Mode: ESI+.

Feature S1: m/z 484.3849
57.0704|0.227(C4H9+)  71.0859|0.292(C5H11+)  81.0702|0.077(C6H9+)  83.0858|0.110(C6H11+)  85.1014|0.287(C6H13+)  89.0599|1.000(C4H9O2+)  95.0857|0.089(C7H11+)  97.1014|0.079(C7H13+)  109.1014|0.066(C8H13+)  133.0861|0.496  177.1125|0.158(C8H17O4+)  229.2163|0.074(C14H29O2+)  447.3482|0.068  467.3606|0.092(C24H51O8+)
Assignment: Tentatively CCCCCCCCCCOCCOCCOCCOCCOCCOCCOCCO or a related isomer (C24H50O8, [M+NH4]+). Likely class: Organooxygen compounds. It comes off at 315 s.
Possible structures for C24H50O8 [M+NH4]+ (probability): 65% CCCCCCCCCCOCCOCCOCCOCCOCCOCCOCCO; 35% something else

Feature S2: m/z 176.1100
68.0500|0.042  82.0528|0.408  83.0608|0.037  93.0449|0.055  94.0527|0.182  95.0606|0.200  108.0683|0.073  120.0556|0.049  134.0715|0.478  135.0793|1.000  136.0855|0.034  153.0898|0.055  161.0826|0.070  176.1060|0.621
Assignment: No confident match or formula. It comes off at 364 s.

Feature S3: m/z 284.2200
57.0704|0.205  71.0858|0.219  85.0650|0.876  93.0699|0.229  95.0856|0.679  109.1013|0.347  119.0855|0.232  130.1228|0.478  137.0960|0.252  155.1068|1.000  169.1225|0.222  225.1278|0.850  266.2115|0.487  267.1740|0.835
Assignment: Small ions: 130.1228 C7H16NO+, 71.0858 C5H11+, 57.0704 C4H9+. It comes off at 288 s.

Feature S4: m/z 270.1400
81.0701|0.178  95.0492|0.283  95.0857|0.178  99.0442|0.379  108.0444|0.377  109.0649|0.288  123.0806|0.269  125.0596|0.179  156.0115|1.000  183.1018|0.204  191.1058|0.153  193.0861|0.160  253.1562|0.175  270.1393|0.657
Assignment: No annotation. It comes off at 120 s.

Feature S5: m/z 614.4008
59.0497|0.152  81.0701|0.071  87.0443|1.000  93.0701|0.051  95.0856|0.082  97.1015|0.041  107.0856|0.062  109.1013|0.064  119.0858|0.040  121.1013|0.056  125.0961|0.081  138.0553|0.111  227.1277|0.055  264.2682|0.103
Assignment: Small ions: 138.0553 C7H8NO2+, 109.1013 C8H13+, 107.0856 C8H11+, 95.0856 C7H11+, 93.0701 C7H9+, 87.0443 C4H7O2+, 81.0701 C6H9+, 59.0497 C3H7O+. Ranked ion formulas (unconfirmed): C29H61NO10P+, score 0.09. It comes off at 313 s.

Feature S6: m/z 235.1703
57.0704|0.195(C4H9+)  67.0549|0.037(C5H7+)  88.0220|0.069  95.0856|0.056(C7H11+)  107.0856|0.038(C8H11+)  109.1006|0.043(C8H13+)  119.0855|0.045(C9H11+)  133.1010|0.049  141.0665|0.038  157.1020|0.037(C12H13+)  161.1338|0.041  179.1068|0.210(C11H15O2+)  223.7750|0.037  235.1696|1.000(C15H23O2+ (precursor))
Assignment: [M+H]+ of C15H22O2; probably 3,5-Ditert-butyl-4-hydroxybenzaldehyde, CC(C)(C)c1cc(C=O)cc(C(C)(C)C)c1O or a near isomer. It comes off at 18 s.
Possible structures for C15H22O2 [M+H]+ (probability): 48% 3,5-Ditert-butyl-4-hydroxybenzaldehyde, CC(C)(C)c1cc(C=O)cc(C(C)(C)C)c1O; 9% 3,5-Di-tert-butylsalicylaldehyde, CC(C)(C)c1cc(C=O)c(O)c(C(C)(C)C)c1; 43% something else

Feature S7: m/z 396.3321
57.0704|0.250(C4H9+)  69.0703|0.086(C5H9+)  71.0859|0.279(C5H11+)  81.0701|0.129(C6H9+)  83.0857|0.081(C6H11+)  85.1014|0.284(C6H13+)  89.0599|1.000(C4H9O2+)  95.0857|0.118(C7H11+)  97.0650|0.084(C6H9O+)  125.0598|0.083(C7H9O2+)  133.0860|0.461  177.1124|0.089(C8H17O4+)  239.1491|0.166(C10H23O6+)  379.3064|0.225(C20H43O6+)
Assignment: Tentatively 2-[2-[2-[2-(2-decoxyethoxy)ethoxy]ethoxy]ethoxy]ethanol, CCCCCCCCCCOCCOCCOCCOCCOCCO or a related isomer (C20H42O6, [M+NH4]+). It comes off at 317 s.
Possible structures for C20H42O6 [M+NH4]+ (probability): 50% 2-[2-[2-[2-(2-decoxyethoxy)ethoxy]ethoxy]ethoxy]ethanol, CCCCCCCCCCOCCOCCOCCOCCOCCO; 6% CCCCC(C)CCCCOCCOCCOCCOCCOCCO; 5% CCCCCCC(C)CCOCCOCCOCCOCCOCCO; 4% CC(C)CCCCCCCOCCOCCOCCOCCOCCO; 4% CCCCCC(C)CCCOCCOCCOCCOCCOCCO; 31% something else

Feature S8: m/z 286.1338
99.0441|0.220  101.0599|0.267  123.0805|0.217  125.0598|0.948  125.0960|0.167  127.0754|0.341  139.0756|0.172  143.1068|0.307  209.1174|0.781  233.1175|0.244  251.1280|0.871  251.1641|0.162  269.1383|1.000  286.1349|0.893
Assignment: Small ions: 143.1068 C8H15O2+, 125.0598 C7H9O2+, 101.0599 C5H9O2+. It comes off at 160 s.

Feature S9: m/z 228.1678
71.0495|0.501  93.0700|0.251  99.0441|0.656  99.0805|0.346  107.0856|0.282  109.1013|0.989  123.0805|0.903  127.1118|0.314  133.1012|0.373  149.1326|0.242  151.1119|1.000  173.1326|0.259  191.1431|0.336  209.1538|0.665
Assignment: Ion C13H23O3+, likely [M+H]+ of C13H22O3; structure open. The selected precursor is its M+1 isotope peak. It comes off at 147 s.

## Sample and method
Source: Homo sapiens
Mass spectrometer: Q Exactive
Material: arm skin
Clinical group: healthy
Method: C18 positive ESI, Q Exactive
Extract: ethanol-water (9:1)
Study: Amerindians UrbanizationGradient
